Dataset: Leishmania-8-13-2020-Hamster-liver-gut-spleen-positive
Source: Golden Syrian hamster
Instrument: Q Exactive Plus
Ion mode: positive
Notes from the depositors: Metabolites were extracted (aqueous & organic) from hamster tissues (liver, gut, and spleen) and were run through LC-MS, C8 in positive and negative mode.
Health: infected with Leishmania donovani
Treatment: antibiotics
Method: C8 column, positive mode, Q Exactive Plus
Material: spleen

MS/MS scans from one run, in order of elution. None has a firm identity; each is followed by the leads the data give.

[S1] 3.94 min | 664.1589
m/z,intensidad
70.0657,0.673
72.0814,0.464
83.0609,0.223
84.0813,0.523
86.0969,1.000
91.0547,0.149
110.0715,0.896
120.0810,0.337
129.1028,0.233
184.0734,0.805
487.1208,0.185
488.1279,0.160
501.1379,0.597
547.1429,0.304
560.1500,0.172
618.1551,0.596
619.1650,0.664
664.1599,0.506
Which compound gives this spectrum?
Losses from the precursor: CH2O2 to 618.1551, C6H8O6 to 488.1279. Formula candidates: C21H35N3O19P+ (score 0.72, explains 100%); C28H30N3O16+ (score 0.27, explains 94%). Top candidate: [M+H]+ of C21H34N3O19P. Assuming C21H35N3O19P+: fragment formulas: 618.1551 C20H33N3O17P+, 547.1429 C19H32O16P+, 184.0734 C5H15NO4P+, 129.1028 C6H13N2O+, 120.0810 C8H10N+, 110.0715 C5H8N3+, 91.0547 C7H7+, 86.0969 C5H12N+, 84.0813 C5H10N+, 83.0609 C4H7N2+, 72.0814 C4H10N+, 70.0657 C4H8N+. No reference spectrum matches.

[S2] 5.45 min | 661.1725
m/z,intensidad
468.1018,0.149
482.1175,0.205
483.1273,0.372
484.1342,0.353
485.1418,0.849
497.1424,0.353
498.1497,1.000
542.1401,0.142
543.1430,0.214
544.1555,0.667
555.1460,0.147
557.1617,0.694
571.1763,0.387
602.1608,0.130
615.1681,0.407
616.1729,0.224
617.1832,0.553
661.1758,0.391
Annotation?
Losses from the precursor: CH2O2 to 615.1681, C6H8O6 to 485.1418. No formula scored well. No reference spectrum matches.

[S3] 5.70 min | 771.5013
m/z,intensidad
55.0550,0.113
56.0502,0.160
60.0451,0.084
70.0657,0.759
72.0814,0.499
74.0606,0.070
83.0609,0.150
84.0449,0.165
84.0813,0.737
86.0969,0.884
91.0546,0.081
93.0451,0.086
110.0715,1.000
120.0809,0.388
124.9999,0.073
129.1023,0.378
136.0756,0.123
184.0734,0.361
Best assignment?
Fragments with one fitting formula: 120.0809 C8H10N+, 110.0715 C5H8N3+, 93.0451 C5H5N2+, 91.0546 C7H7+, 86.0969 C5H12N+, 84.0813 C5H10N+, 84.0449 C4H6NO+, 83.0609 C4H7N2+, 74.0606 C3H8NO+, 72.0814 C4H10N+, 70.0657 C4H8N+, 60.0451 C2H6NO+, 56.0502 C3H6N+, 55.0550 C4H7+. Commonly read as 120.0809 (phenylalanine immonium), 110.0715 (histidine immonium), 84.0813 (lysine or pipecolate immonium), though other structures fit. No formula scored well. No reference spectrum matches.

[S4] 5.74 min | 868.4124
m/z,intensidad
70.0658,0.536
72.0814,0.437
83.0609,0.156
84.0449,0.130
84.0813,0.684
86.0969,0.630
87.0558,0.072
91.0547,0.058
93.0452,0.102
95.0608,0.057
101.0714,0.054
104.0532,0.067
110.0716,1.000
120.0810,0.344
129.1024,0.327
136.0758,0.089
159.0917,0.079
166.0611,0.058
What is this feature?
Fragments with one fitting formula: 159.0917 C10H11N2+, 120.0810 C8H10N+, 101.0714 C4H9N2O+, 95.0608 C5H7N2+, 93.0452 C5H5N2+, 91.0547 C7H7+, 87.0558 C3H7N2O+, 86.0969 C5H12N+, 84.0813 C5H10N+, 84.0449 C4H6NO+, 83.0609 C4H7N2+, 72.0814 C4H10N+, 70.0658 C4H8N+. Commonly read as 120.0810 (phenylalanine immonium), 84.0813 (lysine or pipecolate immonium), 70.0658 (proline immonium), though other structures fit. No formula scored well. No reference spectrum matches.

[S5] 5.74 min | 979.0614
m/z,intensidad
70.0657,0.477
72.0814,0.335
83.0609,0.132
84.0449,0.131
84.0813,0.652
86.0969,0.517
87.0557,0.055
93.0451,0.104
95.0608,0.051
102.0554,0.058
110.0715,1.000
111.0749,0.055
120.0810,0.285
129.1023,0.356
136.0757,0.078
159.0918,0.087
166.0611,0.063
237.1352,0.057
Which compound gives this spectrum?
Fragments with one fitting formula: 159.0918 C10H11N2+, 120.0810 C8H10N+, 102.0554 C4H8NO2+, 95.0608 C5H7N2+, 93.0451 C5H5N2+, 87.0557 C3H7N2O+, 86.0969 C5H12N+, 84.0813 C5H10N+, 84.0449 C4H6NO+, 83.0609 C4H7N2+, 72.0814 C4H10N+, 70.0657 C4H8N+. Commonly read as 120.0810 (phenylalanine immonium), 84.0813 (lysine or pipecolate immonium), 70.0657 (proline immonium), though other structures fit. No formula scored well. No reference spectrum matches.

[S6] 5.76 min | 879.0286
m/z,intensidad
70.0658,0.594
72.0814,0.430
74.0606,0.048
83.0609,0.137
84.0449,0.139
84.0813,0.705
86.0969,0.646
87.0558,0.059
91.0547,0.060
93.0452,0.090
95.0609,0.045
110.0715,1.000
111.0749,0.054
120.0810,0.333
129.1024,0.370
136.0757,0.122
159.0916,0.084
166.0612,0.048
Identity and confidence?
Fragments with one fitting formula: 159.0916 C10H11N2+, 120.0810 C8H10N+, 93.0452 C5H5N2+, 91.0547 C7H7+, 87.0558 C3H7N2O+, 86.0969 C5H12N+, 84.0813 C5H10N+, 84.0449 C4H6NO+, 83.0609 C4H7N2+, 72.0814 C4H10N+, 70.0658 C4H8N+. Commonly read as 120.0810 (phenylalanine immonium), 84.0813 (lysine or pipecolate immonium), 70.0658 (proline immonium), though other structures fit. No formula scored well. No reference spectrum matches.

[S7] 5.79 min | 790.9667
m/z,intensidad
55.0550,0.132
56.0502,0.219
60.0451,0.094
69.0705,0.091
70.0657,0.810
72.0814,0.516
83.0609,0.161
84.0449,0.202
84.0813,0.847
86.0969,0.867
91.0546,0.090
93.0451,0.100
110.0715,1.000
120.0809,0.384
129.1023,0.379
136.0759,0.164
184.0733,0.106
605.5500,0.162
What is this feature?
Fragments with one fitting formula: 120.0809 C8H10N+, 110.0715 C5H8N3+, 93.0451 C5H5N2+, 91.0546 C7H7+, 86.0969 C5H12N+, 84.0813 C5H10N+, 84.0449 C4H6NO+, 83.0609 C4H7N2+, 72.0814 C4H10N+, 70.0657 C4H8N+, 69.0705 C5H9+, 60.0451 C2H6NO+, 56.0502 C3H6N+, 55.0550 C4H7+. Commonly read as 120.0809 (phenylalanine immonium), 110.0715 (histidine immonium), 84.0813 (lysine or pipecolate immonium), though other structures fit. No formula scored well. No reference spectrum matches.

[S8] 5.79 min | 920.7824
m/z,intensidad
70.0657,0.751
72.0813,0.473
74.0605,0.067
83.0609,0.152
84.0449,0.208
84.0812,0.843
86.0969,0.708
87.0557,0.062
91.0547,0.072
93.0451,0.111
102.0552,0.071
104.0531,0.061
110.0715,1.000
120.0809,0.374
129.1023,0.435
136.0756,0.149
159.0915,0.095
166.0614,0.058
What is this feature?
Fragments with one fitting formula: 159.0915 C10H11N2+, 120.0809 C8H10N+, 110.0715 C5H8N3+, 102.0552 C4H8NO2+, 93.0451 C5H5N2+, 91.0547 C7H7+, 87.0557 C3H7N2O+, 86.0969 C5H12N+, 84.0812 C5H10N+, 84.0449 C4H6NO+, 83.0609 C4H7N2+, 74.0605 C3H8NO+, 72.0813 C4H10N+, 70.0657 C4H8N+. Commonly read as 120.0809 (phenylalanine immonium), 110.0715 (histidine immonium), 84.0812 (lysine or pipecolate immonium), though other structures fit. No formula scored well. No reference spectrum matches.

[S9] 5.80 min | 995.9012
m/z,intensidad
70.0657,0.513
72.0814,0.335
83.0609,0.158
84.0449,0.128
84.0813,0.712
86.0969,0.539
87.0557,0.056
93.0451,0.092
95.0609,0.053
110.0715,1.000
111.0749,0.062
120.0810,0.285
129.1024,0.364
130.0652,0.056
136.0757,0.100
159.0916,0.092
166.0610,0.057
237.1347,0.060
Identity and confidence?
Fragments with one fitting formula: 159.0916 C10H11N2+, 130.0652 C9H8N+, 120.0810 C8H10N+, 95.0609 C5H7N2+, 93.0451 C5H5N2+, 87.0557 C3H7N2O+, 86.0969 C5H12N+, 84.0813 C5H10N+, 84.0449 C4H6NO+, 83.0609 C4H7N2+, 72.0814 C4H10N+, 70.0657 C4H8N+. Commonly read as 120.0810 (phenylalanine immonium), 86.0969 (leucine or isoleucine immonium), 84.0813 (lysine or pipecolate immonium), though other structures fit. No formula scored well. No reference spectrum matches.

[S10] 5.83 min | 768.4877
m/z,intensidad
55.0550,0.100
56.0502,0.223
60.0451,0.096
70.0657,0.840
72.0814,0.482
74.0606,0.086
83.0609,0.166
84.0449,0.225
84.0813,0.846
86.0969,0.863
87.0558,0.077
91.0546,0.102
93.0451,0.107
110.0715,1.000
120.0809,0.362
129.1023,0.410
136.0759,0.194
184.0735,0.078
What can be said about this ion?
Fragments with one fitting formula: 120.0809 C8H10N+, 93.0451 C5H5N2+, 91.0546 C7H7+, 87.0558 C3H7N2O+, 86.0969 C5H12N+, 84.0813 C5H10N+, 84.0449 C4H6NO+, 83.0609 C4H7N2+, 74.0606 C3H8NO+, 72.0814 C4H10N+, 70.0657 C4H8N+, 60.0451 C2H6NO+, 56.0502 C3H6N+, 55.0550 C4H7+. Commonly read as 120.0809 (phenylalanine immonium), 84.0813 (lysine or pipecolate immonium), 84.0449 (glutamate or glutamine fragment), though other structures fit. No formula scored well. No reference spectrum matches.

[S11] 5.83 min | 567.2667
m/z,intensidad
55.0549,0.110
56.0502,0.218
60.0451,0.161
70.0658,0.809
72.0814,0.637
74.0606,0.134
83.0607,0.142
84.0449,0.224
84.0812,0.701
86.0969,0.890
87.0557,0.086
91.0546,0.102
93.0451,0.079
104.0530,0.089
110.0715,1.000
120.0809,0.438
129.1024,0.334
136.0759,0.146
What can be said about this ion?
Fragments with one fitting formula: 120.0809 C8H10N+, 110.0715 C5H8N3+, 93.0451 C5H5N2+, 91.0546 C7H7+, 87.0557 C3H7N2O+, 86.0969 C5H12N+, 84.0812 C5H10N+, 84.0449 C4H6NO+, 83.0607 C4H7N2+, 74.0606 C3H8NO+, 72.0814 C4H10N+, 70.0658 C4H8N+, 60.0451 C2H6NO+, 56.0502 C3H6N+, 55.0549 C4H7+. Commonly read as 120.0809 (phenylalanine immonium), 110.0715 (histidine immonium), 84.0812 (lysine or pipecolate immonium), though other structures fit. No formula scored well. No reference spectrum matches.

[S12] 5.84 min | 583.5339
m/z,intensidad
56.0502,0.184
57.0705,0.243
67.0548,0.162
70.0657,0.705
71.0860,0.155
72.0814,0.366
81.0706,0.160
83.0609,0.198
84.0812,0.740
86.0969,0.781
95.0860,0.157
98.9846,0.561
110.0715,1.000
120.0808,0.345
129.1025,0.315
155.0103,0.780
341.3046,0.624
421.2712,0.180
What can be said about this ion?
Fragments with one fitting formula: 120.0808 C8H10N+, 110.0715 C5H8N3+, 95.0860 C7H11+, 86.0969 C5H12N+, 84.0812 C5H10N+, 83.0609 C4H7N2+, 81.0706 C6H9+, 72.0814 C4H10N+, 71.0860 C5H11+, 70.0657 C4H8N+, 67.0548 C5H7+, 57.0705 C4H9+, 56.0502 C3H6N+. Commonly read as 120.0808 (phenylalanine immonium), 110.0715 (histidine immonium), 84.0812 (lysine or pipecolate immonium), though other structures fit. No formula scored well. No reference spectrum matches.

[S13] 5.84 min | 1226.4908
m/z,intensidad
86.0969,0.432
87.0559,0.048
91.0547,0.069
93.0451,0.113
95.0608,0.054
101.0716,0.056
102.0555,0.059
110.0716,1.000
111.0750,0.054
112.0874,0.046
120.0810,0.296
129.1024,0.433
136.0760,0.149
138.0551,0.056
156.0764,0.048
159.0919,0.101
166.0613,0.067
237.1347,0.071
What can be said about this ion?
Fragments with one fitting formula: 159.0919 C10H11N2+, 120.0810 C8H10N+, 102.0555 C4H8NO2+, 101.0716 C4H9N2O+, 95.0608 C5H7N2+, 93.0451 C5H5N2+, 91.0547 C7H7+, 86.0969 C5H12N+. Commonly read as 120.0810 (phenylalanine immonium), though other structures fit. No formula scored well. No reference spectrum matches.

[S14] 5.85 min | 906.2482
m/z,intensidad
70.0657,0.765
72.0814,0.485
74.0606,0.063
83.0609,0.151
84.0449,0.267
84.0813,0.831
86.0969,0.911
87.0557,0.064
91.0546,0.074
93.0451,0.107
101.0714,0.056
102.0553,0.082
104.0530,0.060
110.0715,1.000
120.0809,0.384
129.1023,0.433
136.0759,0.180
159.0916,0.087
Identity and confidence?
Fragments with one fitting formula: 159.0916 C10H11N2+, 120.0809 C8H10N+, 110.0715 C5H8N3+, 102.0553 C4H8NO2+, 101.0714 C4H9N2O+, 93.0451 C5H5N2+, 91.0546 C7H7+, 87.0557 C3H7N2O+, 86.0969 C5H12N+, 84.0813 C5H10N+, 84.0449 C4H6NO+, 83.0609 C4H7N2+, 74.0606 C3H8NO+, 72.0814 C4H10N+, 70.0657 C4H8N+. Commonly read as 120.0809 (phenylalanine immonium), 110.0715 (histidine immonium), 86.0969 (leucine or isoleucine immonium), though other structures fit. No formula scored well. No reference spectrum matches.

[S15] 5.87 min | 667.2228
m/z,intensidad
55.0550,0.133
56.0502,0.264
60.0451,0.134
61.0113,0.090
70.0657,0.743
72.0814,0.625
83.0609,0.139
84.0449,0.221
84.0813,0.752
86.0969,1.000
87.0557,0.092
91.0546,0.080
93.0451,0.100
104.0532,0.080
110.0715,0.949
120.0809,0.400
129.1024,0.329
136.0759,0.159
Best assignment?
Fragments with one fitting formula: 120.0809 C8H10N+, 93.0451 C5H5N2+, 91.0546 C7H7+, 87.0557 C3H7N2O+, 86.0969 C5H12N+, 84.0813 C5H10N+, 84.0449 C4H6NO+, 83.0609 C4H7N2+, 72.0814 C4H10N+, 70.0657 C4H8N+, 60.0451 C2H6NO+, 56.0502 C3H6N+, 55.0550 C4H7+. Commonly read as 120.0809 (phenylalanine immonium), 84.0813 (lysine or pipecolate immonium), 84.0449 (glutamate or glutamine fragment), though other structures fit. No formula scored well. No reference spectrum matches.

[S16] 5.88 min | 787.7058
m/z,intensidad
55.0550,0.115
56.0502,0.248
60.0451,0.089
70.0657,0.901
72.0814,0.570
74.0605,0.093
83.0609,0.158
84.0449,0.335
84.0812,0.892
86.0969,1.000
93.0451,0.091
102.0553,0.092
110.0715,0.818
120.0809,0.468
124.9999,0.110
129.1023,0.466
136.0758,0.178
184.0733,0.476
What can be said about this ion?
Fragments with one fitting formula: 120.0809 C8H10N+, 110.0715 C5H8N3+, 102.0553 C4H8NO2+, 93.0451 C5H5N2+, 86.0969 C5H12N+, 84.0812 C5H10N+, 84.0449 C4H6NO+, 83.0609 C4H7N2+, 74.0605 C3H8NO+, 72.0814 C4H10N+, 70.0657 C4H8N+, 60.0451 C2H6NO+, 56.0502 C3H6N+, 55.0550 C4H7+. Commonly read as 120.0809 (phenylalanine immonium), 110.0715 (histidine immonium), 84.0812 (lysine or pipecolate immonium), though other structures fit. No formula scored well. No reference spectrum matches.

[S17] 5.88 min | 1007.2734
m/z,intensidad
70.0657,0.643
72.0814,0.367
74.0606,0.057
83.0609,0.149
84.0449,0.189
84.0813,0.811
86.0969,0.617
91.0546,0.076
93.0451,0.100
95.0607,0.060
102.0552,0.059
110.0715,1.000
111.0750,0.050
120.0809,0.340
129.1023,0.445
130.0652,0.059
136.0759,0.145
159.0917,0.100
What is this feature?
Fragments with one fitting formula: 159.0917 C10H11N2+, 130.0652 C9H8N+, 120.0809 C8H10N+, 110.0715 C5H8N3+, 102.0552 C4H8NO2+, 95.0607 C5H7N2+, 93.0451 C5H5N2+, 91.0546 C7H7+, 86.0969 C5H12N+, 84.0813 C5H10N+, 84.0449 C4H6NO+, 83.0609 C4H7N2+, 74.0606 C3H8NO+, 72.0814 C4H10N+, 70.0657 C4H8N+. Commonly read as 120.0809 (phenylalanine immonium), 110.0715 (histidine immonium), 84.0813 (lysine or pipecolate immonium), though other structures fit. No formula scored well. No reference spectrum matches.

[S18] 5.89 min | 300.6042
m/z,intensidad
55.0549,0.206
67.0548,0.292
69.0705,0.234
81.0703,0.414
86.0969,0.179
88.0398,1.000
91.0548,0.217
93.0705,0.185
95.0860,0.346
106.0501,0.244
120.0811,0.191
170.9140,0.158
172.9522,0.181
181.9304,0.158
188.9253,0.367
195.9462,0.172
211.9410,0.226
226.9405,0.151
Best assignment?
Fragments with one fitting formula: 95.0860 C7H11+, 93.0705 C7H9+, 91.0548 C7H7+, 88.0398 C3H6NO2+, 86.0969 C5H12N+, 81.0703 C6H9+, 69.0705 C5H9+, 67.0548 C5H7+, 55.0549 C4H7+. Commonly read as 91.0548 (benzyl or tropylium), 86.0969 (leucine or isoleucine immonium), though other structures fit. No formula scored well. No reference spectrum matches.

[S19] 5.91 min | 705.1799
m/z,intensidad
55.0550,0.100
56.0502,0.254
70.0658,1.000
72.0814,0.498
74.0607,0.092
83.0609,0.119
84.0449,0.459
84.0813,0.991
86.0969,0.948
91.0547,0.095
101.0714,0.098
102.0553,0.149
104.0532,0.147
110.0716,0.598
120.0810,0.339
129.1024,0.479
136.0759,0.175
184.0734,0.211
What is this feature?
Fragments with one fitting formula: 120.0810 C8H10N+, 102.0553 C4H8NO2+, 101.0714 C4H9N2O+, 91.0547 C7H7+, 86.0969 C5H12N+, 84.0813 C5H10N+, 84.0449 C4H6NO+, 83.0609 C4H7N2+, 74.0607 C3H8NO+, 72.0814 C4H10N+, 70.0658 C4H8N+, 56.0502 C3H6N+, 55.0550 C4H7+. Commonly read as 120.0810 (phenylalanine immonium), 84.0813 (lysine or pipecolate immonium), 84.0449 (glutamate or glutamine fragment), though other structures fit. Formula candidates: C28H37N2O17S+ (score 0.24, explains 93%). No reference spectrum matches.

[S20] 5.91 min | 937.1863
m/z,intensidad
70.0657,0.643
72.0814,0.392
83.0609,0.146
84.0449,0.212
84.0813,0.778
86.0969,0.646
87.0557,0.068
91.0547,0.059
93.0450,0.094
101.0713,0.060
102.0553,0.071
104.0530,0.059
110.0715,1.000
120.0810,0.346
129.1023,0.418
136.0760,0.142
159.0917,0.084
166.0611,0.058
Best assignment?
Fragments with one fitting formula: 159.0917 C10H11N2+, 120.0810 C8H10N+, 102.0553 C4H8NO2+, 101.0713 C4H9N2O+, 93.0450 C5H5N2+, 91.0547 C7H7+, 87.0557 C3H7N2O+, 86.0969 C5H12N+, 84.0813 C5H10N+, 84.0449 C4H6NO+, 83.0609 C4H7N2+, 72.0814 C4H10N+, 70.0657 C4H8N+. Commonly read as 120.0810 (phenylalanine immonium), 86.0969 (leucine or isoleucine immonium), 84.0813 (lysine or pipecolate immonium), though other structures fit. No formula scored well. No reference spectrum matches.

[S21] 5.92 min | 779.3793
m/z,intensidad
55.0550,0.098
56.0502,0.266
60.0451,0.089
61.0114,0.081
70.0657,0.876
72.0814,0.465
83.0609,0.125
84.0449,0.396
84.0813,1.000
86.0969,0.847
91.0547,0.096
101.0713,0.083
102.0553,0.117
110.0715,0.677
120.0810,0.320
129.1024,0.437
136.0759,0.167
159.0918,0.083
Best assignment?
Fragments with one fitting formula: 159.0918 C10H11N2+, 120.0810 C8H10N+, 110.0715 C5H8N3+, 102.0553 C4H8NO2+, 101.0713 C4H9N2O+, 91.0547 C7H7+, 86.0969 C5H12N+, 84.0813 C5H10N+, 84.0449 C4H6NO+, 83.0609 C4H7N2+, 72.0814 C4H10N+, 70.0657 C4H8N+, 60.0451 C2H6NO+, 56.0502 C3H6N+, 55.0550 C4H7+. Commonly read as 120.0810 (phenylalanine immonium), 110.0715 (histidine immonium), 86.0969 (leucine or isoleucine immonium), though other structures fit. No formula scored well. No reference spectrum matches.

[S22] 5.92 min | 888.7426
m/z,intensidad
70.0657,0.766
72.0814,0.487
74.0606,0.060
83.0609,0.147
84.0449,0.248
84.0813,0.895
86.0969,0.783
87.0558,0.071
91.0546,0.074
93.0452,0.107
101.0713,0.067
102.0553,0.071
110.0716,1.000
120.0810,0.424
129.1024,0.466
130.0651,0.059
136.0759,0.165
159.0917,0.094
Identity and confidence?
Fragments with one fitting formula: 159.0917 C10H11N2+, 130.0651 C9H8N+, 120.0810 C8H10N+, 102.0553 C4H8NO2+, 101.0713 C4H9N2O+, 93.0452 C5H5N2+, 91.0546 C7H7+, 87.0558 C3H7N2O+, 86.0969 C5H12N+, 84.0813 C5H10N+, 84.0449 C4H6NO+, 83.0609 C4H7N2+, 74.0606 C3H8NO+, 72.0814 C4H10N+, 70.0657 C4H8N+. Commonly read as 120.0810 (phenylalanine immonium), 86.0969 (leucine or isoleucine immonium), 84.0813 (lysine or pipecolate immonium), though other structures fit. No formula scored well. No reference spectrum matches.

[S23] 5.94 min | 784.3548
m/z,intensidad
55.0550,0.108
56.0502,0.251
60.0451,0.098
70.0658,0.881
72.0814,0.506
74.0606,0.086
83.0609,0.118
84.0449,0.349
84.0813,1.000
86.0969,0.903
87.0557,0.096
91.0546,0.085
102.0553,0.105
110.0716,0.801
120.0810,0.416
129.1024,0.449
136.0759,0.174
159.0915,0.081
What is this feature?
Fragments with one fitting formula: 159.0915 C10H11N2+, 120.0810 C8H10N+, 102.0553 C4H8NO2+, 91.0546 C7H7+, 87.0557 C3H7N2O+, 86.0969 C5H12N+, 84.0813 C5H10N+, 84.0449 C4H6NO+, 83.0609 C4H7N2+, 74.0606 C3H8NO+, 72.0814 C4H10N+, 70.0658 C4H8N+, 60.0451 C2H6NO+, 56.0502 C3H6N+, 55.0550 C4H7+. Commonly read as 120.0810 (phenylalanine immonium), 84.0813 (lysine or pipecolate immonium), 84.0449 (glutamate or glutamine fragment), though other structures fit. No formula scored well. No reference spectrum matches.

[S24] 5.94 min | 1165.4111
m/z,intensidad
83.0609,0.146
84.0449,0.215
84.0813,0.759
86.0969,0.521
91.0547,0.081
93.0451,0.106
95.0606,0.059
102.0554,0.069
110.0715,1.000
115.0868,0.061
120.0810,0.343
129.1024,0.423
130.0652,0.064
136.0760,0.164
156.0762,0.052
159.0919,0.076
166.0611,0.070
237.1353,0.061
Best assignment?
Fragments with one fitting formula: 159.0919 C10H11N2+, 130.0652 C9H8N+, 120.0810 C8H10N+, 115.0868 C5H11N2O+, 102.0554 C4H8NO2+, 95.0606 C5H7N2+, 93.0451 C5H5N2+, 91.0547 C7H7+, 86.0969 C5H12N+, 84.0813 C5H10N+, 84.0449 C4H6NO+, 83.0609 C4H7N2+. Commonly read as 120.0810 (phenylalanine immonium), 86.0969 (leucine or isoleucine immonium), 84.0813 (lysine or pipecolate immonium), though other structures fit. No formula scored well. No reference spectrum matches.

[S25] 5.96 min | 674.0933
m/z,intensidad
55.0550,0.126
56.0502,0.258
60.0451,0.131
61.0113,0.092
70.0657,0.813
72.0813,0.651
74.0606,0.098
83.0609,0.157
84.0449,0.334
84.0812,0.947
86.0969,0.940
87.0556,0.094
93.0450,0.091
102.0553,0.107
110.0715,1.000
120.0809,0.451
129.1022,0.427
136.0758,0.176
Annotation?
Fragments with one fitting formula: 120.0809 C8H10N+, 110.0715 C5H8N3+, 102.0553 C4H8NO2+, 93.0450 C5H5N2+, 87.0556 C3H7N2O+, 86.0969 C5H12N+, 84.0812 C5H10N+, 84.0449 C4H6NO+, 83.0609 C4H7N2+, 74.0606 C3H8NO+, 72.0813 C4H10N+, 70.0657 C4H8N+, 60.0451 C2H6NO+, 56.0502 C3H6N+, 55.0550 C4H7+. Commonly read as 120.0809 (phenylalanine immonium), 110.0715 (histidine immonium), 86.0969 (leucine or isoleucine immonium), though other structures fit. Formula candidates: C25H28N3O15S2+ (score 0.09, explains 100%). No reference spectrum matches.
